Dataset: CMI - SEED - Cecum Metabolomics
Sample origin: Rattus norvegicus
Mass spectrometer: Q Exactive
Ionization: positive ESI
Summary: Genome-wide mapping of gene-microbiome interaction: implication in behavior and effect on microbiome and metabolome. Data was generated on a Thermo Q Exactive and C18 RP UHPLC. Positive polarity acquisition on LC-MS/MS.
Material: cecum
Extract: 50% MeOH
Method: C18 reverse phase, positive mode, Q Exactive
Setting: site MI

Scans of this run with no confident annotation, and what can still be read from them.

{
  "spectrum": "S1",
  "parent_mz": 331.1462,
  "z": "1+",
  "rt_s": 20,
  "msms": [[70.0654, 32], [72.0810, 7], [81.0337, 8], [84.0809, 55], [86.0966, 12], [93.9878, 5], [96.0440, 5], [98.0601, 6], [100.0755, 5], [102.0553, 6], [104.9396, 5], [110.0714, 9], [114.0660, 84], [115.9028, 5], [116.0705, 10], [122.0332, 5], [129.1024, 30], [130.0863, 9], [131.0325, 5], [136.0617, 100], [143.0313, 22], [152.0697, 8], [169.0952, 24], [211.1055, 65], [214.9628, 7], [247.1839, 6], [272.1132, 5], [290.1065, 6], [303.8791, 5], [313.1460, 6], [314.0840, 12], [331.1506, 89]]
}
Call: By mass alone: 136.0617 C5H6N5+, 130.0863 C6H12NO2+, 129.1024 C6H13N2O+, 116.0705 C5H10NO2+, 114.0660 C4H8N3O+, 110.0714 C5H8N3+, 102.0553 C4H8NO2+, 100.0755 C5H10NO+, 98.0601 C5H8NO+, 86.0966 C5H12N+, 84.0809 C5H10N+, 81.0337 C5H5O+, 72.0810 C4H10N+, 70.0654 C4H8N+. Possible markers: 136.0617 (protonated adenine), 84.0809 (lysine or pipecolate immonium), 70.0654 (proline immonium).

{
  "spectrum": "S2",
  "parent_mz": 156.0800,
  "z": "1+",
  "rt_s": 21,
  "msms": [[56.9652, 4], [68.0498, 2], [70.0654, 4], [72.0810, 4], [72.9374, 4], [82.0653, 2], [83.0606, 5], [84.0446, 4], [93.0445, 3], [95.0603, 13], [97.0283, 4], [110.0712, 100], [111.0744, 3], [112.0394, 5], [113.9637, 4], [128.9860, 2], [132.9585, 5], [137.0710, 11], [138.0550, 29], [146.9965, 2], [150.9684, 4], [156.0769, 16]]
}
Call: Unknown.

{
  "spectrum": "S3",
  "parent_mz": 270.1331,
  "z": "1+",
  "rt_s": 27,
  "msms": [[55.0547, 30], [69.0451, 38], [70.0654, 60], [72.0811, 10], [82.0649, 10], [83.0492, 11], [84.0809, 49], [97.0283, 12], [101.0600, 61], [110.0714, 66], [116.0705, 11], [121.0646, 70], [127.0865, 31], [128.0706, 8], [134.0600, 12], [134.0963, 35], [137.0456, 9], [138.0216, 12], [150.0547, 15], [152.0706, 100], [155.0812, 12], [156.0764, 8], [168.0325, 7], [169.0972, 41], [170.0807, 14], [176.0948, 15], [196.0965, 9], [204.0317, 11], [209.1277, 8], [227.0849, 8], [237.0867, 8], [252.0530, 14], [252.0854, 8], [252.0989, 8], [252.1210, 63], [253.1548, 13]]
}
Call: Tentative composition C13H20NO5+. Another ion of the same compound would help confirm this. (p = 0.87).
Annotated peaks: m/z 55.0547 C4H7+; m/z 70.0654 C4H8N+; m/z 72.0811 C4H10N+; m/z 82.0649 C5H8N+; m/z 83.0492 C5H7O+; m/z 84.0809 C5H10N+; m/z 97.0283 C5H5O2+; m/z 101.0600 C5H9O2+; m/z 116.0705 C5H10NO2+; m/z 121.0646 C8H9O+; m/z 128.0706 C6H10NO2+; m/z 134.0600 C8H8NO+; m/z 134.0963 C9H12N+; m/z 150.0547 C8H8NO2+; m/z 152.0706 C8H10NO2+; m/z 170.0807 C8H12NO3+; m/z 196.0965 C10H14NO3+

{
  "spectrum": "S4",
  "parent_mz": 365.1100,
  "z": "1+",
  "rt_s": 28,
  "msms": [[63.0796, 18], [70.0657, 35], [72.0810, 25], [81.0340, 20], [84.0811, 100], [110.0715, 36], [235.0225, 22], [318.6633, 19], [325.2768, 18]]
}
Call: Formula candidates: C16H21N4O2S2+ 0.35. By mass alone: 110.0715 C5H8N3+, 84.0811 C5H10N+, 81.0340 C5H5O+, 72.0810 C4H10N+, 70.0657 C4H8N+. Possible markers: 110.0715 (histidine immonium), 84.0811 (lysine or pipecolate immonium), 70.0657 (proline immonium).

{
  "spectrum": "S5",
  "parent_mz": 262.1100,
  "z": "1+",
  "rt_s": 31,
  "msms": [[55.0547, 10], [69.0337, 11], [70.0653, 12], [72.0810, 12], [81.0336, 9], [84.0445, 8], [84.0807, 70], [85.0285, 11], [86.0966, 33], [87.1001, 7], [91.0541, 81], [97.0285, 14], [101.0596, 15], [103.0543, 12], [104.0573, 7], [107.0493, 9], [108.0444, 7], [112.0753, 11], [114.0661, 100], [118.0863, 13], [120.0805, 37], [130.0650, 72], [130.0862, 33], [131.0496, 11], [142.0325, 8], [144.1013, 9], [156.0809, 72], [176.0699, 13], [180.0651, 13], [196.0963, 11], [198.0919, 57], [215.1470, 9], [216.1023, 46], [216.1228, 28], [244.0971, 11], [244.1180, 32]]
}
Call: By mass alone: 156.0809 C11H10N+, 130.0862 C6H12NO2+, 130.0650 C9H8N+, 120.0805 C8H10N+, 118.0863 C5H12NO2+, 112.0753 C6H10NO+, 103.0543 C8H7+, 101.0596 C5H9O2+, 97.0285 C5H5O2+, 91.0541 C7H7+, 86.0966 C5H12N+, 85.0285 C4H5O2+, 84.0807 C5H10N+, 84.0445 C4H6NO+, 81.0336 C5H5O+, 72.0810 C4H10N+, 70.0653 C4H8N+, 69.0337 C4H5O+, 55.0547 C4H7+. Possible markers: 130.0650 (indole methylene), 120.0805 (phenylalanine immonium), 91.0541 (benzyl or tropylium).

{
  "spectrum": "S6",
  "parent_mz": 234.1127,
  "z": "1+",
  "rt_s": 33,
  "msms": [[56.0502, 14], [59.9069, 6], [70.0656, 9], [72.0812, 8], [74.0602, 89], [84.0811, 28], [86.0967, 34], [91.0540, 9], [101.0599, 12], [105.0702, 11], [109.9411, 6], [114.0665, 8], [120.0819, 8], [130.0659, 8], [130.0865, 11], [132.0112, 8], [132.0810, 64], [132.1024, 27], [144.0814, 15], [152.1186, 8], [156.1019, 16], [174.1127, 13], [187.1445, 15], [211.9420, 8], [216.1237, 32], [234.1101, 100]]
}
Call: Formula candidates: C13H16NO3+ 0.78. If right, neutral C13H15NO3, [M+H]+. If C13H16NO3+: main product ions: 144.0814 C10H10N+, 132.0810 C9H10N+, 130.0865 C6H12NO2+, 130.0659 C9H8N+, 105.0702 C8H9+, 101.0599 C5H9O2+, 91.0540 C7H7+, 86.0967 C5H12N+, 84.0811 C5H10N+, 74.0602 C3H8NO+, 72.0812 C4H10N+, 70.0656 C4H8N+, 56.0502 C3H6N+. Precursor loses C5H7NO3 to 105.0702.

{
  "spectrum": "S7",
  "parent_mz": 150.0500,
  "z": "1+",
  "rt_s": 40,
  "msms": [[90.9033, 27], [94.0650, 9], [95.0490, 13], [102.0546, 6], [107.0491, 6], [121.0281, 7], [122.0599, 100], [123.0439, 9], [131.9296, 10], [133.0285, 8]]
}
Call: No annotation.

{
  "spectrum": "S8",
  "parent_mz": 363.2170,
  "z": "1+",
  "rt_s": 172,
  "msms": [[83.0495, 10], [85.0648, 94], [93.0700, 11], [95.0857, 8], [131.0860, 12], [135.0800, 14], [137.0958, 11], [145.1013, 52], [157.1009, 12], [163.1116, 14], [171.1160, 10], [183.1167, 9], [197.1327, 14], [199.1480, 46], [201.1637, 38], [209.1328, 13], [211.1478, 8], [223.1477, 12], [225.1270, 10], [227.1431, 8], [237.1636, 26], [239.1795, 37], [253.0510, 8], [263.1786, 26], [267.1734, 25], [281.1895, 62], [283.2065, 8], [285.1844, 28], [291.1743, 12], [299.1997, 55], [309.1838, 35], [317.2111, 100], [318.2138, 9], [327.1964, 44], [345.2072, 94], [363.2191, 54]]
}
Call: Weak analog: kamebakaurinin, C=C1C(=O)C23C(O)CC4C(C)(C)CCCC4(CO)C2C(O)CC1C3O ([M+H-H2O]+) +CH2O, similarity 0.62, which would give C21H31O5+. Formula candidates: C21H31O5+ 0.89. If right, neutral C21H30O5, [M+H]+. If C21H31O5+: assigned ions: 345.2072 C21H29O4+, 327.1964 C21H27O3+, 317.2111 C20H29O3+, 309.1838 C21H25O2+, 299.1997 C20H27O2+, 291.1743 C21H23O+, 285.1844 C19H25O2+, 283.2065 C20H27O+, 281.1895 C20H25O+, 267.1734 C19H23O+, 263.1786 C20H23+, 239.1795 C18H23+, 237.1636 C18H21+, 227.1431 C16H19O+, 211.1478 C16H19+, 201.1637 C15H21+, 199.1480 C15H19+, 197.1327 C15H17+, 183.1167 C14H15+, 171.1160 C13H15+, 163.1116 C11H15O+, 157.1009 C12H13+, 145.1013 C11H13+, 137.0958 C9H13O+, 135.0800 C9H11O+, 131.0860 C10H11+, 95.0857 C7H11+, 93.0700 C7H9+, 85.0648 C5H9O+, 83.0495 C5H7O+. Precursor loses H2O to 345.2072, 2 H2O to 327.1964, CH2O2 to 317.2111, C6H10O5 to 201.1637.

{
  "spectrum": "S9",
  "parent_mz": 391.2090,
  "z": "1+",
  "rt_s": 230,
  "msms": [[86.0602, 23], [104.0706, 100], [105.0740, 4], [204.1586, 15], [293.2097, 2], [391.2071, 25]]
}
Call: By mass alone: 104.0706 C4H10NO2+, 86.0602 C4H8NO+.

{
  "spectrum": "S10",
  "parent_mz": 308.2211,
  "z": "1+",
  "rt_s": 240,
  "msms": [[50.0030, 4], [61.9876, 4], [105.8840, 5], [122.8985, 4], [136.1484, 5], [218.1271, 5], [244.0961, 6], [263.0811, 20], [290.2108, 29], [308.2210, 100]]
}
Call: Tentative composition C18H30NO3+. This scan alone may not settle the call.

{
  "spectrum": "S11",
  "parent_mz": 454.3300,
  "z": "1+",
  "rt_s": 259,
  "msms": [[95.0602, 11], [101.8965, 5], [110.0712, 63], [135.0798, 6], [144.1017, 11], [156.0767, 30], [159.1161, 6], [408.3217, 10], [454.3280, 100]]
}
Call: By mass alone: 159.1161 C12H15+, 156.0767 C6H10N3O2+, 144.1017 C7H14NO2+, 110.0712 C5H8N3+, 95.0602 C5H7N2+. Possible markers: 110.0712 (histidine immonium).

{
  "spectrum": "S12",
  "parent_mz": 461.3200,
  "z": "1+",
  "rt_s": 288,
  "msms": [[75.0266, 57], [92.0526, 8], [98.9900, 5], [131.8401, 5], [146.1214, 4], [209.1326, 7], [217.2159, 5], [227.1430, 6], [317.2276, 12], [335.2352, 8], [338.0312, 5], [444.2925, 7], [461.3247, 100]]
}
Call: Formula candidates: C27H45N2O2S+ 0.11. Precursor loses NH3 to 444.2925.

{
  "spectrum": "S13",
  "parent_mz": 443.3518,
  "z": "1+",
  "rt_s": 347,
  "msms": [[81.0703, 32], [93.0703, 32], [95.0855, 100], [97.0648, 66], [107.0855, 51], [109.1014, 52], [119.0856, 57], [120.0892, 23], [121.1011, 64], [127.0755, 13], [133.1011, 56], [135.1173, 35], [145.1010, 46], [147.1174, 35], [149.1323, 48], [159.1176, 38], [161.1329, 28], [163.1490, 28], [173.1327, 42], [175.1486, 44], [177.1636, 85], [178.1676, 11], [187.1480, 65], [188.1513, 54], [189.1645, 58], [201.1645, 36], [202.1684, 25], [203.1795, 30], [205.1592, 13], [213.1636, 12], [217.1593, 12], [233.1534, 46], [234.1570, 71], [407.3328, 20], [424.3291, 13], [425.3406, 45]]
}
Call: Precursor loses H2O to 425.3406. By mass alone: 173.1327 C13H17+, 161.1329 C12H17+, 149.1323 C11H17+, 147.1174 C11H15+, 145.1010 C11H13+, 135.1173 C10H15+, 133.1011 C10H13+, 127.0755 C7H11O2+, 121.1011 C9H13+, 119.0856 C9H11+, 109.1014 C8H13+, 107.0855 C8H11+, 97.0648 C6H9O+, 95.0855 C7H11+, 93.0703 C7H9+, 81.0703 C6H9+.

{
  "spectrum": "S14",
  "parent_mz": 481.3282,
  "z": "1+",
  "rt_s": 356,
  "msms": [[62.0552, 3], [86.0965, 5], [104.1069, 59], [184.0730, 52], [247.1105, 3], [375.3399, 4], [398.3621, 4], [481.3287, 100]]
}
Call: By mass alone: 104.1069 C5H14NO+, 86.0965 C5H12N+. Possible markers: 104.1069 (choline).

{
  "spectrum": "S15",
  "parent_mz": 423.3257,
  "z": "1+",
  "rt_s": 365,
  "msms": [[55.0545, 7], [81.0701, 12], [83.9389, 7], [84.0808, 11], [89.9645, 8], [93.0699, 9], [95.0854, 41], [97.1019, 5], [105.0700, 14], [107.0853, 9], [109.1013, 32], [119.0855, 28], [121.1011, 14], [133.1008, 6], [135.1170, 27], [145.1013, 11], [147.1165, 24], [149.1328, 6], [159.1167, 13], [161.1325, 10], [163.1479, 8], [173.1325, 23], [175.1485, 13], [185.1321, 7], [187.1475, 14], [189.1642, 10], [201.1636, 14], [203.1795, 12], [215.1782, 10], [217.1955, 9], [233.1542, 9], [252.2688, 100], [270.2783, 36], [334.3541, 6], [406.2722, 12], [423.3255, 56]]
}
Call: By mass alone: 173.1325 C13H17+, 163.1479 C12H19+, 161.1325 C12H17+, 159.1167 C12H15+, 149.1328 C11H17+, 147.1165 C11H15+, 145.1013 C11H13+, 135.1170 C10H15+, 133.1008 C10H13+, 121.1011 C9H13+, 119.0855 C9H11+, 109.1013 C8H13+, 107.0853 C8H11+, 105.0700 C8H9+, 95.0854 C7H11+, 93.0699 C7H9+, 84.0808 C5H10N+, 81.0701 C6H9+, 55.0545 C4H7+.

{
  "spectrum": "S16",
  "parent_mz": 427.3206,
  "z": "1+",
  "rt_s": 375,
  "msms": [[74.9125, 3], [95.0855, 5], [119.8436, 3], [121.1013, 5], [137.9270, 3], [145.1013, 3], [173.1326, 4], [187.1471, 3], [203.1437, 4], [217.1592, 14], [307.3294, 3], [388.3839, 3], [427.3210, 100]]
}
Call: Tentative composition C28H43O3+. (p = 0.81).
Annotated peaks: m/z 95.0855 C7H11+; m/z 121.1013 C9H13+; m/z 145.1013 C11H13+; m/z 173.1326 C13H17+; m/z 187.1471 C14H19+; m/z 203.1437 C14H19O+; m/z 217.1592 C15H21O+; m/z 427.3210 C28H43O3+ (precursor)
Ranked candidates: 3beta,5alpha,9alpha-trihydroxyergosta-7,22-dien-6-one, CC(C)C(C)C=CC(C)C1CCC2C3=CC(=O)C4(O)CC(O)CCC4(C)C3(O)CCC21C as [M+H-H2O]+: 10%; C=C(CCC1(C)OC2OC3CC1C21CCC2C(=CCC4CC(O)CCC42C)C31)C(C)C as [M+H]+: 5%; none of these: 85%
